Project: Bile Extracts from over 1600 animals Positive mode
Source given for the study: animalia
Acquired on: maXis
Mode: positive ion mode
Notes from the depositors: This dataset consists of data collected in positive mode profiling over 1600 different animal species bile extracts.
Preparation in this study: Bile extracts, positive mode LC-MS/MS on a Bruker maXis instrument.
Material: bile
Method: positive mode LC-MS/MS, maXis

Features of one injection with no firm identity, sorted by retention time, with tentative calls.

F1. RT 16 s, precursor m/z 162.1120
strong (>30%): 102.0903 103.0393 162.1093
medium (5-30%): 102.0561 103.0923 104.0410
weak (<5%): 104.0934 105.0326 134.0752
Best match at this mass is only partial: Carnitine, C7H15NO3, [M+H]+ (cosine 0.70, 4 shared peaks). Formula candidates: C7H16NO3+ 0.70. Under C7H16NO3+: fragments: 103.0393 C4H7O3+, 102.0903 C5H12NO+. Neutral losses: C3H9N to 103.0393, C2H4O2 to 102.0903.

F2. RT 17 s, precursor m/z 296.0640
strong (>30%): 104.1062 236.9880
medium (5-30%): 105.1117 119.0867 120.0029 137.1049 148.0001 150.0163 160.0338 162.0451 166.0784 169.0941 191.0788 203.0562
Likely Glycero-3-phosphocholine, C[N+](C)(C)CCOP(=O)([O-])OCC(O)CO (C8H20NO6P, [M+K]+). This scan alone may not settle the call. (p = 0.77).
Peak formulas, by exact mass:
  m/z 104.1062 C5H14NO+ choline
Candidates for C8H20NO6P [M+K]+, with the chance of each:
  Glycero-3-phosphocholine, C[N+](C)(C)CCOP(=O)([O-])OCC(O)CO: 77%
  not listed: 23%

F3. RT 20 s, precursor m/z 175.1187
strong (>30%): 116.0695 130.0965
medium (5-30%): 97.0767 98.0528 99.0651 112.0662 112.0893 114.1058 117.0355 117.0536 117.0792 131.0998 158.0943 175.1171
Tentatively Arginine, NC(N)=NCCCC(N)C(=O)O (C6H14N4O2, [M+H]+). Likely class: Carboxylic acids and derivatives. This scan alone may not settle the call. (p = 0.60).
Peak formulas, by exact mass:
  m/z 175.1171 C6H15N4O2+ precursor
  m/z 130.0965 C5H12N3O+ (loss of CH3NO)
  m/z 116.0695 C5H10NO2+ (loss of CH5N3)
  m/z 97.0767 C5H9N2+ (loss of CH6N2O2)
Candidates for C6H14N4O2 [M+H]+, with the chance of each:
  Arginine, NC(N)=NCCCC(N)C(=O)O: 60%
  3-amino-5-(diaminomethylideneamino)pentanoic acid, N=C(N)NCCC(N)CC(=O)O: 4%
  not listed: 36%

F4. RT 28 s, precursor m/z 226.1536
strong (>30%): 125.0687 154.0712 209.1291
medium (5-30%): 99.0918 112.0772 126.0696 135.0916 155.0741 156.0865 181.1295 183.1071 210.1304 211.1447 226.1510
Best ion formula, uncertain: C11H20N3O2+. This scan alone may not settle the call. Much of the strong signal is not assigned to this ion.

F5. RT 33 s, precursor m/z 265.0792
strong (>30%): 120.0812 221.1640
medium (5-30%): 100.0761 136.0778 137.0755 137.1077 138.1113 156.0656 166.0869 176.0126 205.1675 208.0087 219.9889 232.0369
Best ion formula, uncertain: C10H14N2NaO5+. This ion alone may not settle the call. (p = 0.77).
Peak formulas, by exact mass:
  m/z 156.0656 C7H10NO3+
  m/z 137.1077 C8H13N2+
  m/z 120.0812 C8H10N+
  m/z 100.0761 C5H10NO+

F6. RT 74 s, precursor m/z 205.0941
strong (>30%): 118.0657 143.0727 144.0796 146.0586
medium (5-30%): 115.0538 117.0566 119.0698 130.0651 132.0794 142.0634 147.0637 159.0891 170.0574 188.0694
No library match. No formula scored well. Neutral losses: H2O + NH3 to 170.0574, CH2O2 to 159.0891. Small ions: 144.0796 C10H10N+.

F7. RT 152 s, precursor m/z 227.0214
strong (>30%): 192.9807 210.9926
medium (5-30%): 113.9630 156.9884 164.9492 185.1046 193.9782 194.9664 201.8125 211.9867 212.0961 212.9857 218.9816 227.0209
Reads as inorganic or metal-containing ion. (p = 0.80)

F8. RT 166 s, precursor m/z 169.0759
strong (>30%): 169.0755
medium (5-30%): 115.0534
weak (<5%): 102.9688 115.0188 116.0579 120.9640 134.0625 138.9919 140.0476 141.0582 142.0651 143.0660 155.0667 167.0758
Tentatively Norharman, c1ccc2c(c1)[nH]c1cnccc12 (C11H8N2, [M+H]+). Likely class: Indoles and derivatives. This scan alone may not settle the call. (p = 0.55).
Peak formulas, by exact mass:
  m/z 169.0755 C11H9N2+ precursor
  m/z 142.0651 C10H8N+ (loss of HCN)
  m/z 115.0534 C9H7+ (loss of C2H2N2)
Candidates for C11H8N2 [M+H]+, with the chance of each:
  Norharman, c1ccc2c(c1)[nH]c1cnccc12: 55%
  5-Carboline, c1ccc2c(c1)[nH]c1ccncc12: 4%
  not listed: 41%

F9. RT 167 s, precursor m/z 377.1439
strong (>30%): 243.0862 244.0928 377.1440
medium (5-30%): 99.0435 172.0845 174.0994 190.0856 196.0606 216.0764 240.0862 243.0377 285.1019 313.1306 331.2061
Tentatively Riboflavin, Cc1cc2nc3c(=O)[nH]c(=O)nc-3n(CC(O)C(O)C(O)CO)c2cc1C (C17H20N4O6, [M+H]+). Likely class: Pteridines and derivatives. (p = 0.58).
Peak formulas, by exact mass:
  m/z 377.1440 C17H21N4O6+ precursor
  m/z 244.0928 C9H14N3O5+
  m/z 240.0862 C11H14NO5+
  m/z 216.0764 C11H10N3O2+
  m/z 196.0606 C9H10NO4+
  m/z 190.0856 C11H12NO2+
  m/z 99.0435 C5H7O2+
Candidates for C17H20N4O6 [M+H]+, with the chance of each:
  Riboflavin, Cc1cc2nc3c(=O)[nH]c(=O)nc-3n(CC(O)C(O)C(O)CO)c2cc1C: 58%
  Cc1ccc2c(nc3c(=O)[nH]c(=O)nc-3n2CC(O)C(O)C(O)CO)c1C: 6%
  not listed: 36%

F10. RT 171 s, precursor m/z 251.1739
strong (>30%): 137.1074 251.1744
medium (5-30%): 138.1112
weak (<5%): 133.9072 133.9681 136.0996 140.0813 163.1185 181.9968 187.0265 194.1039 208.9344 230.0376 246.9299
Best ion formula, uncertain: C14H23N2O2+. (p = 0.56).
Peak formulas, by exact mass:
  m/z 251.1744 C14H23N2O2+ precursor
  m/z 137.1074 C8H13N2+
  m/z 136.0996 C8H12N2+•

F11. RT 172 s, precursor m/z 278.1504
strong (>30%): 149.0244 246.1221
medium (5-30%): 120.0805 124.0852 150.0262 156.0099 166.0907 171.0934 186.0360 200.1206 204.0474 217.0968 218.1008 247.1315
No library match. No formula scored well. Small ions: 120.0805 C8H10N+. Often a marker: 120.0805 (phenylalanine immonium); isomers are possible.

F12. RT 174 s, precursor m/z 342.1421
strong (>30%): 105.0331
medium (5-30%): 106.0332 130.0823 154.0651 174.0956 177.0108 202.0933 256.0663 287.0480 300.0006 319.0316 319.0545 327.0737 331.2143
Best ion formula, uncertain: C18H20N3O4+. This scan alone may not settle the call. (p = 0.62).
Peak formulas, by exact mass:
  m/z 154.0651 C11H8N+
  m/z 105.0331 C7H5O+
Candidates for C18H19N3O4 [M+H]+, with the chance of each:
  O=C(NCCCC(NC(=O)c1cccnc1)C(=O)O)c1ccccc1 (in silico): 7%
  O=C(NCCCC(NC(=O)c1ccccc1)C(=O)O)c1cccnc1 (in silico): 6%
  not listed: 87%

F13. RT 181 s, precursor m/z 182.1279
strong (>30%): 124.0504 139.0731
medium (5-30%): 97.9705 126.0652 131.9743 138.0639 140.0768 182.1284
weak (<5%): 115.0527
Best ion formula, uncertain: C9H16N3O+. This spectrum alone may not be enough to confirm it. (p = 0.80).
Peak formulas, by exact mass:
  m/z 182.1284 C9H16N3O+ precursor
  m/z 139.0731 C6H9N3O+•
  m/z 126.0652 C5H8N3O+ (loss of C4H8)
  m/z 124.0504 C5H6N3O+ (loss of C4H10)

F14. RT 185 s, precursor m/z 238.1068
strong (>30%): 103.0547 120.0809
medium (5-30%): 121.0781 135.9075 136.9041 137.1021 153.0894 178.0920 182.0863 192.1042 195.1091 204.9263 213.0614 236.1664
Likely formula C12H15NO4 ([M+H]+, ion C12H16NO4+). (p = 0.82).
Peak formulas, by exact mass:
  m/z 120.0809 C8H10N+
  m/z 103.0547 C8H7+
Candidates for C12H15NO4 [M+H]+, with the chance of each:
  N-lactoyl-phenylalanine, CC(O)C(=O)NC(Cc1ccccc1)C(=O)O: 21%
  not listed: 79%

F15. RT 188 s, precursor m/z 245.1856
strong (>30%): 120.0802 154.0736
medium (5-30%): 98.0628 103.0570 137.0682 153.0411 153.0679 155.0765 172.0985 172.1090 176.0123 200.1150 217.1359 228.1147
Best ion formula, uncertain: C12H25N2O3+. This spectrum alone may not be enough to confirm it. Much of the strong signal is not assigned to this ion.
